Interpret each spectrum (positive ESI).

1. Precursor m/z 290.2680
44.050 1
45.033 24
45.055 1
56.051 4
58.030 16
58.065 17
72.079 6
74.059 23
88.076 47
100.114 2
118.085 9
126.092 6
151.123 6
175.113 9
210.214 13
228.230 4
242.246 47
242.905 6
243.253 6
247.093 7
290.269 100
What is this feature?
Likely formula C16H35NO3 ([M+H]+, ion C16H36NO3+). A better scan would help confirm this. (p = 0.82).
Annotated peaks: 45.033: C2H5O+ | 58.065: C3H8N+ | 74.059: C3H8NO+ | 88.076: C4H10NO+ | 126.092: C7H12NO+ | 242.246: C15H32NO+ (CH4O2 lost) | 290.269: C16H36NO3+ precursor

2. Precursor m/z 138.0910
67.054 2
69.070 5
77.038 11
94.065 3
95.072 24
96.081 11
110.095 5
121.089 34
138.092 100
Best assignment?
Likely formula C8H11NO ([M+H]+, ion C8H12NO+). (p = 0.72).
Candidates, with the chance of each: 2,4,6-Trimethylpyridine 1-oxide, Cc1cc(C)[n+]([O-])c(C)c1 as [M+H]+: 25% | 1-hydroxy-2,4,5-trimethylpyridin-1-ium, Cc1cc(C)[n+](O)cc1C as [M]+: 13% | 1-hydroxy-2,3,6-trimethylpyridin-1-ium, Cc1ccc(C)[n+](O)c1C as [M]+: 9% | 1-hydroxy-2,3,4-trimethylpyridin-1-ium, Cc1cc[n+](O)c(C)c1C as [M]+: 7% | 2,3,5-trimethyl-1-oxidopyridin-1-ium, Cc1cc(C)c(C)[n+]([O-])c1 as [M+H]+: 4% | not listed: 42%
Annotated peaks: 67.054: C5H7+ (C3H5NO lost) | 69.070: C5H9+ (C3H3NO lost) | 77.038: C6H5+ (C2H7NO lost) | 94.065: C6H8N+ (C2H4O lost) | 96.081: C6H10N+ (C2H2O lost) | 110.095: C7H12N+ (CO lost) | 121.089: C8H11N+• | 138.092: C8H12NO+ precursor

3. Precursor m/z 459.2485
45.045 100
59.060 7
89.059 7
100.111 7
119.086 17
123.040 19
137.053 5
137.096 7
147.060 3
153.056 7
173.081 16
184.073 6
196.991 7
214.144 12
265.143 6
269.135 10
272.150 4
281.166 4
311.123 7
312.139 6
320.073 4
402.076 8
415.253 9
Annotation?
By mass alone: 119.086 C9H11+, 100.111 C6H14N+, 89.059 C4H9O2+, 59.060 C2H7N2+. Formula: undetermined. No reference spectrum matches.

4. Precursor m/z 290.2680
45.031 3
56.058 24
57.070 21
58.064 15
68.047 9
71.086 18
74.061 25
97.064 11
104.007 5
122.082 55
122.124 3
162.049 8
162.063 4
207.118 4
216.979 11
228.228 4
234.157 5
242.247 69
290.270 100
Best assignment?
Composition C16H36NO3+; not identified further. (p = 0.92).
Candidates for C16H32O3 [M+NH4]+, with the chance of each: hydroxyhexadecanoate, CCCCCCCCCCCCCCC(O)C(=O)O: 29% | not listed: 71%
Annotated peaks: 57.070: C4H9+ | 71.086: C5H11+ | 122.082: C4H12NO3+ | 242.247: C15H32NO+ (CH4O2 lost) | 290.270: C16H36NO3+ precursor

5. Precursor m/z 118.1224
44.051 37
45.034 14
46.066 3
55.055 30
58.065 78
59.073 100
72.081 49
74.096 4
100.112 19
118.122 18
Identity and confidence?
Likely N,N-Diethylethanolamine, CCN(CC)CCO (C6H15NO, [M+H]+). Likely class: Organonitrogen compounds. (p = 0.80).
Candidates for C6H15NO [M+H]+, with the chance of each: N,N-Diethylethanolamine, CCN(CC)CCO: 80% | not listed: 20%
Annotated peaks: 45.034: C2H5O+ (C4H11N lost) | 55.055: C4H7+ (C2H9NO lost) | 58.065: C3H8N+ (C3H8O lost) | 72.081: C4H10N+ (C2H6O lost) | 100.112: C6H14N+ (H2O lost) | 118.122: C6H16NO+ precursor

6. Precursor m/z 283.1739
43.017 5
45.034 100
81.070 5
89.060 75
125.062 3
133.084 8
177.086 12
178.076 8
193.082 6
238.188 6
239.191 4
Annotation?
Candidate ion formulas, none certain: C12H27O7+ 0.53. Top candidate: [M+H]+ of C12H26O7. Assuming C12H27O7+: assigned ions: 89.060 C4H9O2+, 81.070 C6H9+, 45.034 C2H5O+. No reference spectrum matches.

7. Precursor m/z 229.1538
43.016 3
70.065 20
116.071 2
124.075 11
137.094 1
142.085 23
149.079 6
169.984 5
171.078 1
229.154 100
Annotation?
[M]+ of C11H21N2O3; best candidate, uncertain: Tmap, CC(C(=O)N1CCCC1C(=O)[O-])[N+](C)(C)C. Likely class: Carboxylic acids and derivatives. (p = 0.67).
Candidates for C11H20N2O3 [M]+, with the chance of each: Tmap, CC(C(=O)N1CCCC1C(=O)[O-])[N+](C)(C)C: 67% | not listed: 33%
Annotated peaks: 70.065: C4H8N+ | 116.071: C5H10NO2+ | 124.075: C7H10NO+ | 142.085: C7H12NO2+ (C4H9NO lost) | 229.154: C11H21N2O3+ precursor

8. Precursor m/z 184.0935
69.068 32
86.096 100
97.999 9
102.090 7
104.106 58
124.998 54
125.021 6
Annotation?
Tentative composition C7H15NNaO3+. The call may need more than this one scan. (p = 0.67).
Candidates for C7H16NO3 [M+Na]+, with the chance of each: Carnitine, C[N+](C)(C)CC(O)CC(=O)O: 30% | not listed: 70%
Annotated peaks: 86.096: C5H12N+ (C2H3NaO3 lost) | 104.106: C5H14NO+ (C2HNaO2 lost) | 125.021: C4H6NaO3+ (C3H9N lost)

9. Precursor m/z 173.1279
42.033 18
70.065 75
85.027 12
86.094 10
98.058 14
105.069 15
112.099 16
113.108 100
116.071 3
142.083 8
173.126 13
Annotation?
Likely formula C8H16N2O2 ([M+H]+, ion C8H17N2O2+).

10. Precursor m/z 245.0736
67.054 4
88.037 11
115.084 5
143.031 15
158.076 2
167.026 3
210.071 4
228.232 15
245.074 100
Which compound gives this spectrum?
Neutral losses: C6H6 to 167.026. By mass alone: 67.054 C5H7+. Formula: undetermined. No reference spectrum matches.

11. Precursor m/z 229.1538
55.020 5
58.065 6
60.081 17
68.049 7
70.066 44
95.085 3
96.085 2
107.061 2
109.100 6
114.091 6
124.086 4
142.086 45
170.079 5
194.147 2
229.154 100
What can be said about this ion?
[M]+ of C11H21N2O3; best candidate, uncertain: Tmap, CC(C(=O)N1CCCC1C(=O)[O-])[N+](C)(C)C. Likely class: Carboxylic acids and derivatives. (p = 0.67).
Candidates for C11H20N2O3 [M]+, with the chance of each: Tmap, CC(C(=O)N1CCCC1C(=O)[O-])[N+](C)(C)C: 67% | not listed: 33%
Annotated peaks: 58.065: C3H8N+ | 60.081: C3H10N+ | 68.049: C4H6N+ | 70.066: C4H8N+ | 95.085: C7H11+ | 107.061: C6H7N2+ | 109.100: C8H13+ | 114.091: C6H12NO+ | 142.086: C7H12NO2+ (C4H9NO lost) | 229.154: C11H21N2O3+ precursor

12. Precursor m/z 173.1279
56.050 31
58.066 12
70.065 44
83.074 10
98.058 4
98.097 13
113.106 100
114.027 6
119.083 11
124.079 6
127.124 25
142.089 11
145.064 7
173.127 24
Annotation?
Tentative composition C8H17N2O2+. The call may need more than this one scan. (p = 0.81).
Candidates for C8H16N2O2 [M+H]+, with the chance of each: 2-(1,4-dimethylpiperazin-2-yl)acetic acid, CN1CCN(C)C(CC(=O)O)C1: 30% | not listed: 70%
Annotated peaks: 56.050: C3H6N+ | 58.066: C3H8N+ | 70.065: C4H8N+ | 98.097: C6H12N+ (C2H5NO2 lost) | 127.124: C7H15N2+ (CH2O2 lost) | 173.127: C8H17N2O2+ precursor

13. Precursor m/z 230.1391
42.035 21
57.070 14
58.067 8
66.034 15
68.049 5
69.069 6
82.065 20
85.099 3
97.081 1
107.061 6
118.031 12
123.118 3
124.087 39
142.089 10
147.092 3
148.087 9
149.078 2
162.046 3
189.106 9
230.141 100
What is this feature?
Tentative composition C12H16N5+. The call may need more than this one scan. (p = 0.72).
Annotated peaks: 42.035: C2H4N+ | 57.070: C4H9+ | 66.034: C4H4N+ | 68.049: C4H6N+ | 69.069: C5H9+ | 82.065: C5H8N+ | 107.061: C6H7N2+ | 124.087: C6H10N3+ | 147.092: C9H11N2+ (C3H5N3 lost) | 148.087: C8H10N3+ (C4H6N2 lost) | 230.141: C12H16N5+ precursor

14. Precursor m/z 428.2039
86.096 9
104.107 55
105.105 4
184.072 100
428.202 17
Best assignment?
Likely the lipid LPC 9:1;O2 (C17H34NO9P, [M+H]+). (p = 0.77).
Annotated peaks: 86.096: C5H12N+ | 104.107: C5H14NO+ | 184.072: C5H15NO4P+ | 428.202: C17H35NO9P+ precursor

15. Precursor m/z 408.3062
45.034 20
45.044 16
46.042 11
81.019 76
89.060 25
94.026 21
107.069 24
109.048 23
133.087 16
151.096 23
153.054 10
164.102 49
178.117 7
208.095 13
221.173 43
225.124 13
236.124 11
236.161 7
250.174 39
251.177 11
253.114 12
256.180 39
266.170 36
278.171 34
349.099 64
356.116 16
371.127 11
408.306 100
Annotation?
By mass alone: 89.060 C4H9O2+, 45.034 C2H5O+. Formula: undetermined. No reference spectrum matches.

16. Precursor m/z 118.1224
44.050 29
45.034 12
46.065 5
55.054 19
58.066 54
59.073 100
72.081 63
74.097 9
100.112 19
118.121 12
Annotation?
Likely N,N-Diethylethanolamine, CCN(CC)CCO (C6H15NO, [M+H]+). Likely class: Organonitrogen compounds. (p = 0.80).
Candidates for C6H15NO [M+H]+, with the chance of each: N,N-Diethylethanolamine, CCN(CC)CCO: 80% | not listed: 20%
Annotated peaks: 44.050: C2H6N+ (C4H10O lost) | 45.034: C2H5O+ (C4H11N lost) | 46.065: C2H8N+ (C4H8O lost) | 55.054: C4H7+ (C2H9NO lost) | 58.066: C3H8N+ (C3H8O lost) | 72.081: C4H10N+ (C2H6O lost) | 74.097: C4H12N+ (C2H4O lost) | 100.112: C6H14N+ (H2O lost) | 118.121: C6H16NO+ precursor

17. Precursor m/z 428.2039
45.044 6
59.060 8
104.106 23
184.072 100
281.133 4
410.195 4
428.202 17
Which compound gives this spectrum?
Likely the lipid LPC 9:1;O2 (C17H34NO9P, [M+H]+). A better scan would help confirm this. (p = 0.73).
Annotated peaks: 104.106: C5H14NO+ | 184.072: C5H15NO4P+ | 410.195: C17H33NO8P+ (H2O lost) | 428.202: C17H35NO9P+ precursor

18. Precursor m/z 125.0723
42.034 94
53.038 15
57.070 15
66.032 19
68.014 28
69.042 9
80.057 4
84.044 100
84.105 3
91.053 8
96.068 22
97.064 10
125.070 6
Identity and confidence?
By mass alone: 84.044 C4H6NO+, 68.014 C3H2NO+, 57.070 C4H9+, 42.034 C2H4N+. Formula: undetermined. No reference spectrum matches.

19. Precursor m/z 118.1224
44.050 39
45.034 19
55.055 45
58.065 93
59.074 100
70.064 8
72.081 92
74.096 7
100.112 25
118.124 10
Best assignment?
Likely N,N-Diethylethanolamine, CCN(CC)CCO (C6H15NO, [M+H]+). (p = 0.79).
Candidates for C6H15NO [M+H]+, with the chance of each: N,N-Diethylethanolamine, CCN(CC)CCO: 79% | not listed: 21%
Annotated peaks: 44.050: C2H6N+ (C4H10O lost) | 45.034: C2H5O+ (C4H11N lost) | 55.055: C4H7+ (C2H9NO lost) | 58.065: C3H8N+ (C3H8O lost) | 70.064: C4H8N+ (C2H8O lost) | 72.081: C4H10N+ (C2H6O lost) | 74.096: C4H12N+ (C2H4O lost) | 100.112: C6H14N+ (H2O lost) | 118.124: C6H16NO+ precursor

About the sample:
Organism or sample type: Homo sapiens
Mass spectrometer: 6545 Q-TOF LC/MS
Study: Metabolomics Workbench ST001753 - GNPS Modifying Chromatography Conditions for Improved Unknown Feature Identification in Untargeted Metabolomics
